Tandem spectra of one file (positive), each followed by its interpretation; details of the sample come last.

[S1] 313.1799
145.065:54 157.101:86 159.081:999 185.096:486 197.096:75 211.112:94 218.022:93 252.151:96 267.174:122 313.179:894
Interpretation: Ion C20H25O3+, likely [M+H]+ of C20H24O3; structure open. Elutes at 7.4 min.
Candidates, with the chance of each: C=C(C)c1ccc2c(c1)C(=O)CC1C(C)(C(=O)O)CCCC21C as [M+H]+ (in silico) (0.09); 15-Hydroxy-7-oxodehydroabietic acid, CC(C)(O)c1ccc2c(c1)C(=O)CC1C(C)(C(=O)O)CCCC21C as [M+H-H2O]+ (0.08); other (0.83)
Annotated peaks: m/z 145.065 C10H9O+ (C10H16O2 lost); m/z 157.101 C12H13+ (C8H12O3 lost); m/z 159.081 C11H11O+ (C9H14O2 lost); m/z 185.096 C13H13O+ (C7H12O2 lost); m/z 197.096 C14H13O+ (C6H12O2 lost); m/z 211.112 C15H15O+ (C5H10O2 lost); m/z 313.179 C20H25O3+ precursor

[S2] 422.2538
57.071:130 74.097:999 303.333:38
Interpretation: Best ion formula, uncertain: C23H36NO6+. A better scan would help confirm this. Elutes at 7.1 min.
Annotated peaks: m/z 57.071 C4H9+; m/z 74.097 C4H12N+

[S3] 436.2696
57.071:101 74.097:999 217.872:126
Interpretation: Best ion formula, uncertain: C24H38NO6+. Elutes at 7.3 min.
Annotated peaks: m/z 57.071 C4H9+; m/z 74.097 C4H12N+

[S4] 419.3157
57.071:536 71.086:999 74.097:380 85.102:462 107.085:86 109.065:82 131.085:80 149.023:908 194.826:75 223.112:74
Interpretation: Ion C26H43O4+, likely [M+H]+ of C26H42O4; structure open. Likely class: Benzene and substituted derivatives. Elutes at 7.3 min.
Candidates for C26H42O4 [M+H]+, with the chance of each: Diisononyl phthalate, CC(C)CCCCCCOC(=O)c1ccccc1C(=O)OCCCCCCC(C)C (0.30); Bis(3,5,5-trimethylhexyl) phthalate, CC(CCOC(=O)c1ccccc1C(=O)OCCC(C)CC(C)(C)C)CC(C)(C)C (0.05); bis(2,4-dimethylheptyl) benzene-1,2-dicarboxylate, CCCC(C)CC(C)COC(=O)c1ccccc1C(=O)OCC(C)CC(C)CCC (0.03); other (0.62)
Annotated peaks: m/z 57.071 C4H9+; m/z 71.086 C5H11+; m/z 85.102 C6H13+; m/z 107.085 C8H11+; m/z 109.065 C7H9O+; m/z 131.085 C10H11+; m/z 149.023 C8H5O3+; m/z 223.112 C16H15O+ (C10H28O3 lost)

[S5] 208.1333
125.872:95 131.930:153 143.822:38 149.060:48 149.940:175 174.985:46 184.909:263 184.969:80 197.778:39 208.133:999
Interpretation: Likely inorganic or metal-containing ion. Elutes at 7.3 min.

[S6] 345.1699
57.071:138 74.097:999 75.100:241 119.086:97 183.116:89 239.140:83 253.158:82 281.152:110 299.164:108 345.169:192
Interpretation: Ion formula C20H25O5+; adduct and structure open. Much of the strong signal is not assigned to this ion. Elutes at 7.4 min.

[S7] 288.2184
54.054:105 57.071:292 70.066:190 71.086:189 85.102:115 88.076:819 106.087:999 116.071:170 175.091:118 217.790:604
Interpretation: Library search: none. Formula: undetermined. By mass alone: 116.071 C5H10NO2+, 106.087 C4H12NO2+, 88.076 C4H10NO+, 85.102 C6H13+, 70.066 C4H8N+. Often a marker: 70.066 (proline immonium); isomers are possible. Elutes at 7.3 min.

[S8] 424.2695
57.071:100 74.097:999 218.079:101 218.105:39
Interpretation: Best ion formula, uncertain: C23H38NO6+. Elutes at 7.3 min.
Annotated peaks: m/z 57.071 C4H9+; m/z 74.097 C4H12N+

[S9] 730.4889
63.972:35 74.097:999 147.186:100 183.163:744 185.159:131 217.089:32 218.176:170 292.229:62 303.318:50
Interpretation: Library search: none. Formula candidates: C42H68NO9+ (67% of fragment height). If right, neutral C42H67NO9, [M+H]+. Under C42H68NO9+: peaks explained: 292.229 C18H30NO2+, 218.176 C11H24NO3+, 74.097 C4H12N+. Elutes at 7.3 min.

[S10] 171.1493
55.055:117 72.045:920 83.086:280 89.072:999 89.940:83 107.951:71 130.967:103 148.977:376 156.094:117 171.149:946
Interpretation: Tentatively 3-Cyclohexyl-1,1-dimethylurea, CN(C)C(=O)NC1CCCCC1 (C9H18N2O, [M+H]+). Elutes at 7.3 min.
Candidates for C9H18N2O [M+H]+, with the chance of each: 3-Cyclohexyl-1,1-dimethylurea, CN(C)C(=O)NC1CCCCC1 (0.55); other (0.45)
Annotated peaks: m/z 55.055 C4H7+ (C5H12N2O lost); m/z 72.045 C3H6NO+ (C6H13N lost); m/z 83.086 C6H11+ (C3H8N2O lost); m/z 89.072 C3H9N2O+ (C6H10 lost); m/z 171.149 C9H19N2O+ precursor

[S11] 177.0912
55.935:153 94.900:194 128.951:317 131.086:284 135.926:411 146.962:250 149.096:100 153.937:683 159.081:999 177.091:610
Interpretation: Ion C11H13O2+, likely [M+H]+ of C11H12O2; structure open. Elutes at 7.1 min.

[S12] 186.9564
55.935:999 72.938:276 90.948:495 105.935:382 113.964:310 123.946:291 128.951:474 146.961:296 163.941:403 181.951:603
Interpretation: Likely inorganic or metal-containing ion. Elutes at 7.2 min.

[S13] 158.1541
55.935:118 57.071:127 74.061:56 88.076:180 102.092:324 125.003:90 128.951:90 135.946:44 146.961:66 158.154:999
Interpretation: Ion C9H20NO+, likely [M+H]+ of C9H19NO; structure open. Elutes at 7.2 min.
Candidates for C9H19NO [M+H]+, with the chance of each: 3-methyl-N-(2-methylpropyl)butanamide, CC(C)CNC(=O)CC(C)C (0.06); N-(2-methylpropyl)pentanamide, CCCCC(=O)NCC(C)C (0.06); N,N-dibutylformamide, CCCCN(C=O)CCCC (0.05); other (0.83)
Annotated peaks: m/z 57.071 C4H9+ (C5H11NO lost); m/z 74.061 C3H8NO+ (C6H12 lost); m/z 88.076 C4H10NO+ (C5H10 lost); m/z 102.092 C5H12NO+ (C4H8 lost); m/z 158.154 C9H20NO+ precursor

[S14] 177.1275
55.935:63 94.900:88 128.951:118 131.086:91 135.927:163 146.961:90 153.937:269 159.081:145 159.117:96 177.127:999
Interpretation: Ion C12H17O+, likely [M+H]+ of C12H16O; structure open. Elutes at 7.1 min.

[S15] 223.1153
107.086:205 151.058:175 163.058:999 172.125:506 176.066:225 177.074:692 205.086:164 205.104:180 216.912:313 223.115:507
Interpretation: Ion C13H19OS+, likely [M+H]+ of C13H18OS; structure open. Elutes at 7.2 min.
Annotated peaks: m/z 107.086 C8H11+ (C5H8OS lost); m/z 151.058 C9H11S+ (C4H8O lost); m/z 163.058 C10H11S+ (C3H8O lost); m/z 172.125 C13H16+•; m/z 176.066 C11H12S+•; m/z 177.074 C11H13S+ (C2H6O lost); m/z 223.115 C13H19OS+ precursor

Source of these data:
Source given for the study: environmental samples
Acquired on: Q Exactive HF
Preparation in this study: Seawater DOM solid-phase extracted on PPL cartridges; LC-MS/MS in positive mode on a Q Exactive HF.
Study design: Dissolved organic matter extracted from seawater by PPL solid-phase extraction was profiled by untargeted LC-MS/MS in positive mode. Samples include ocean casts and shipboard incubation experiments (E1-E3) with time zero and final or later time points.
Extract: PPL solid-phase extraction
Material: seawater dissolved organic matter
Setting: ocean cast 43
Method: LC-MS/MS positive mode, Q Exactive HF
Data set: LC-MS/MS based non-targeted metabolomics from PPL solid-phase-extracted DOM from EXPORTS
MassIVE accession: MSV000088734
